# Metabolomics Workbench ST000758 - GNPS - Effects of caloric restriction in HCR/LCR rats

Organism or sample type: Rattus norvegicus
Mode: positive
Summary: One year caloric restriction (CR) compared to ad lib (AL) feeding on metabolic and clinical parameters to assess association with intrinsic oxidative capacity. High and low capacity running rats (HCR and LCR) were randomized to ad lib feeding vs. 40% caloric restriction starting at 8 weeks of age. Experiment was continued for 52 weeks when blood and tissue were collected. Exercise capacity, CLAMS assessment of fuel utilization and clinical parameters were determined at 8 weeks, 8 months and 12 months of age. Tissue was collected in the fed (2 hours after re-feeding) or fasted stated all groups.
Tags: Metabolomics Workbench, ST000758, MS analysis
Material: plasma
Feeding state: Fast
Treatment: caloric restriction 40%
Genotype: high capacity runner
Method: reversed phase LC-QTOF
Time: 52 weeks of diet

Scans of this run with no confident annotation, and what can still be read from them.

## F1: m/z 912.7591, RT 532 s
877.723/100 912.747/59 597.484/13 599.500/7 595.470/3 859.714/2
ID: Tentative composition C57H102NO7+.
Assigned peaks: 877.723 C57H97O6+ | 599.500 C39H67O4+ | 597.484 C39H65O4+

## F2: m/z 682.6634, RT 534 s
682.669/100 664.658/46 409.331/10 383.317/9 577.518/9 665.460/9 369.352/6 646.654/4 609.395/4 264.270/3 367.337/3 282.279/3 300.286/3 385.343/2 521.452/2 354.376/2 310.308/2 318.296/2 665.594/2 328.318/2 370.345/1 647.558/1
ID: Tentatively the lipid Cer 43:0;O3 (C43H87NO4, [M+H]+).
Assigned peaks: 682.669 C43H88NO4+ precursor | 664.658 C43H86NO3+ | 646.654 C43H84NO2+ | 369.352 C27H45+ | 367.337 C27H43+ | 354.376 C23H48NO+ | 282.279 C18H36NO+ | 264.270 C18H34N+

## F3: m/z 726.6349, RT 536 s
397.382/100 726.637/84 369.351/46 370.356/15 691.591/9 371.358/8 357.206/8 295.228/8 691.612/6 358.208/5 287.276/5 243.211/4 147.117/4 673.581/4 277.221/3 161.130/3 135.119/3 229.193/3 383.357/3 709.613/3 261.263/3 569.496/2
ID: Tentative composition C47H84NO4+.
Chance of each structure for C47H80O4 [M+NH4]+: CCCCCC=CC=CC(CCCCCCCC(=O)OC1CCC2(C)C(=CCC3C2CCC2(C)C(C(C)CCC(CC)C(C)C)CCC32)C1)OO (in silico), p=0.11 | other, p=0.89
Assigned peaks: 726.637 C47H84NO4+ precursor | 397.382 C29H49+ | 369.351 C27H45+ | 357.206 C22H29O4+ | 295.228 C18H31O3+ | 287.276 C21H35+ | 243.211 C18H27+

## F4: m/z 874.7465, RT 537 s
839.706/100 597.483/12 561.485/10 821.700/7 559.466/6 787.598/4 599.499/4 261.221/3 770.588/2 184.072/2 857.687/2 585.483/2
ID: Tentative composition C54H100NO7+.

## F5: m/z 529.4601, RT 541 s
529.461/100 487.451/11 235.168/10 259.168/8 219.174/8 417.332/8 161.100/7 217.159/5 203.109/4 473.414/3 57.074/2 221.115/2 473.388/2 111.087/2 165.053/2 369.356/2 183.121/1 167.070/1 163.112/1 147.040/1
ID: Tentative composition C35H61O3+.
Chance of each structure for C35H60O3 [M+H]+: CCCCCCCCCCCCCCCCCCOC(=O)C=Cc1cc(C(C)(C)C)c(O)c(C(C)(C)C)c1, p=0.12 | other, p=0.88
Assigned peaks: 529.461 C35H61O3+ precursor | 487.451 C33H59O2+ | 369.356 C27H45+ | 259.168 C17H23O2+ | 235.168 C15H23O2+ | 219.174 C15H23O+ | 217.159 C15H21O+ | 203.109 C13H15O2+ | 167.070 C9H11O3+ | 163.112 C11H15O+

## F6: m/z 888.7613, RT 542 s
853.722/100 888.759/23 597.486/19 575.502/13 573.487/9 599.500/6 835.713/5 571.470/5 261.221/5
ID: The ion is C55H102NO7+.

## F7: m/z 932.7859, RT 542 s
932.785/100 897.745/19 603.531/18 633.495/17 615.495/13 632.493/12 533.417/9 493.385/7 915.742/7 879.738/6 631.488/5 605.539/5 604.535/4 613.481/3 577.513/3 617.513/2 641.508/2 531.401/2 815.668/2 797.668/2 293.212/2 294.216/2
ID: Tentative composition C57H106NO8+.
Assigned peaks: 932.785 C57H106NO8+ precursor | 632.493 C38H66NO6+ | 617.513 C39H69O5+ | 615.495 C39H67O5+ | 605.539 C35H73O7+ | 603.531 C39H71O4+ | 533.417 C33H57O5+ | 531.401 C33H55O5+ | 293.212 C18H29O3+

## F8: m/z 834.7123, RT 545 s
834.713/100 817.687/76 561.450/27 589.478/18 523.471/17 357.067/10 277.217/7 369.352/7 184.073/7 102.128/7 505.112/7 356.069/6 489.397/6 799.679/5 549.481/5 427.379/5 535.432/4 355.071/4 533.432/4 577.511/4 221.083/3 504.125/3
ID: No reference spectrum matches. No confident formula. Mass differences fit NH3 to 817.687. Small ions: 102.128 C6H16N+.

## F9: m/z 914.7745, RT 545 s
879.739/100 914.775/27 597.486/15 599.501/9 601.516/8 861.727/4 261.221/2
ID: Tentative composition C57H104NO7+.
Assigned peaks: 914.775 C57H104NO7+ precursor | 879.739 C57H99O6+ | 601.516 C39H69O4+ | 599.501 C39H67O4+ | 597.486 C39H65O4+

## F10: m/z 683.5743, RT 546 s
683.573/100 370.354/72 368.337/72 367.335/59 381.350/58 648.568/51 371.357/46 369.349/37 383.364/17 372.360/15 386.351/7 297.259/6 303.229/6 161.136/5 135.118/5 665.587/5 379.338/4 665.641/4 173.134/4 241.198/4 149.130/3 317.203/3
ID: Tentative composition C48H75O2+.

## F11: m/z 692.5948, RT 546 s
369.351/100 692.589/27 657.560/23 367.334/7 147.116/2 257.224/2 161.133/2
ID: Tentatively the lipid CE 19:4;O (C46H74O3, [M+NH4]+).
Assigned peaks: 657.560 C46H73O2+ | 369.351 C27H45+ | 367.334 C27H43+

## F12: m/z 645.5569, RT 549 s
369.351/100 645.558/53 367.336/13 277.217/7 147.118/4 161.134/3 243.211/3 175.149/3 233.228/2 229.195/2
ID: Tentatively the lipid CE 18:4 (C45H72O2, [M+H]+).
Assigned peaks: 645.558 C45H73O2+ precursor | 369.351 C27H45+ | 367.336 C27H43+ | 277.217 C18H29O2+

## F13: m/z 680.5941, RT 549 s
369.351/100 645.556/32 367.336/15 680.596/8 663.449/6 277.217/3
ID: Ion C45H78NO3+, likely [M+NH4]+ of C45H74O3; structure open. Likely class: Steroids and steroid derivatives.
Assigned peaks: 680.596 C45H78NO3+ precursor | 369.351 C27H45+ | 367.336 C27H43+

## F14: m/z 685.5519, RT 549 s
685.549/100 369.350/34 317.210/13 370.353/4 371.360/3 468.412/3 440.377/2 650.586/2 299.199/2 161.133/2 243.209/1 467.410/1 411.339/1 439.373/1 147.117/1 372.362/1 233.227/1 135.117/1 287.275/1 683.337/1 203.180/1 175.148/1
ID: Tentatively CCCc1oc(CCCCCCCCC(=O)OC2CCC3(C)C(=CCC4C3CCC3(C)C(C(C)CCCC(C)C)CCC43)C2)c(C)c1C or a related isomer (C45H74O3, [M+Na]+). Likely class: Steroids and steroid derivatives. This ion alone may not settle the call.
Assigned peaks: 685.549 C45H74NaO3+ precursor | 161.133 C12H17+

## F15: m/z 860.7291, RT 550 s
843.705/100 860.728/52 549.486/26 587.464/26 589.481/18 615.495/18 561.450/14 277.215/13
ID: Tentative composition C53H98NO7+.
Assigned peaks: 860.728 C53H98NO7+ precursor | 843.705 C53H95O7+ | 615.495 C39H67O5+ | 589.481 C37H65O5+ | 587.464 C37H63O5+ | 561.450 C35H61O5+ | 549.486 C35H65O4+ | 277.215 C18H29O2+

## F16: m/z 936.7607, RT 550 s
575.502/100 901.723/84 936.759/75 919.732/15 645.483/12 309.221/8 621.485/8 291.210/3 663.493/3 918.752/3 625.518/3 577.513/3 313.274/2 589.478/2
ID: Tentative composition C59H102NO7+.
Assigned peaks: 936.759 C59H102NO7+ precursor | 901.723 C59H97O6+ | 621.485 C41H65O4+ | 575.502 C37H67O4+ | 309.221 C22H29O+

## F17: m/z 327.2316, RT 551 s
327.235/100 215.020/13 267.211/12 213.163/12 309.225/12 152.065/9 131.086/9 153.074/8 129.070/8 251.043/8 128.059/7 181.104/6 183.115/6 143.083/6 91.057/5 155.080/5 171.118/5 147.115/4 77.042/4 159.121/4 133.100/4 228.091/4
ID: Tentative composition C22H31O2+.

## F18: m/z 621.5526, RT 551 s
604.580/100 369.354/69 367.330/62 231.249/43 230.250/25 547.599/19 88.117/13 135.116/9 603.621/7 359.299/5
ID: Tentative composition C43H73O2+. This scan alone may not settle the call.

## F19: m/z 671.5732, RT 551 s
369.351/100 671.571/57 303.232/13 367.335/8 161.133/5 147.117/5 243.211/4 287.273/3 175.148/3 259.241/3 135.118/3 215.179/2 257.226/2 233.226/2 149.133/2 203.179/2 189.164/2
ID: Tentatively the lipid CE 20:5 (C47H74O2, [M+H]+).
Assigned peaks: 671.571 C47H75O2+ precursor | 369.351 C27H45+ | 367.335 C27H43+ | 303.232 C20H31O2+ | 243.211 C18H27+ | 161.133 C12H17+ | 147.117 C11H15+

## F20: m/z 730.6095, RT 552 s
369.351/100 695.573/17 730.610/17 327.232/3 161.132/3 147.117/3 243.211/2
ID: Probably CE 22:6;O, C49H76O3, as [M+NH4]+.
Assigned peaks: 730.610 C49H80NO3+ precursor | 695.573 C49H75O2+ | 369.351 C27H45+

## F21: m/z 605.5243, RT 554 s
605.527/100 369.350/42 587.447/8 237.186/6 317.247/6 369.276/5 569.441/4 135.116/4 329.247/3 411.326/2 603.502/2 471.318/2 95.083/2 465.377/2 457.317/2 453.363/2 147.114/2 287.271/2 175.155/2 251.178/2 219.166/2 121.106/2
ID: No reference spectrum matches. Tentative formulas, best first: C37H69N2O4+ (58% of fragment height).

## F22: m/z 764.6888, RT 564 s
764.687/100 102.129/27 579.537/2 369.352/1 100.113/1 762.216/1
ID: Tentative composition C51H90NO3+.
Assigned peaks: 764.687 C51H90NO3+ precursor | 369.352 C27H45+
